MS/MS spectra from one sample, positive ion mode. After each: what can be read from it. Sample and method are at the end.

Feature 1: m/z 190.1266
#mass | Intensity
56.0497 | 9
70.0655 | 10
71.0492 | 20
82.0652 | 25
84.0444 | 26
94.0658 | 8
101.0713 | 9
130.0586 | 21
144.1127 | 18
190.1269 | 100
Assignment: Ion formula probably C8H17N2O3+. The selected precursor is its M+1 isotope peak. RT 681 s.

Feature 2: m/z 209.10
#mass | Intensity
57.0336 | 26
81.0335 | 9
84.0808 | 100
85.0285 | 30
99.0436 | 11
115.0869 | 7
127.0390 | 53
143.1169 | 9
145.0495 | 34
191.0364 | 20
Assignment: Small ions: 115.0869 C5H11N2O+, 84.0808 C5H10N+, 81.0335 C5H5O+, 57.0336 C3H5O+. No formula scored well. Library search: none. RT 698 s.

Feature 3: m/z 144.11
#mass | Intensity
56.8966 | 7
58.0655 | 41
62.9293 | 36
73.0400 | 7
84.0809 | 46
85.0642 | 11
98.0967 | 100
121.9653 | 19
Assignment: No formula scored well. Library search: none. RT 712 s.

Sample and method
Sample origin: Homo sapiens
MS platform: Q Exactive
Study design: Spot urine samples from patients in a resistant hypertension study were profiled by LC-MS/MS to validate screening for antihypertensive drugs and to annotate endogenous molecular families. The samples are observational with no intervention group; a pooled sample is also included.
Clinical group: resistant hypertension patients
Method: pHILIC, Q Exactive, positive mode MS/MS
Extract: chloroform/methanol/water (1:3:1)
Material: urine
Smoking: NonSmoker
Title: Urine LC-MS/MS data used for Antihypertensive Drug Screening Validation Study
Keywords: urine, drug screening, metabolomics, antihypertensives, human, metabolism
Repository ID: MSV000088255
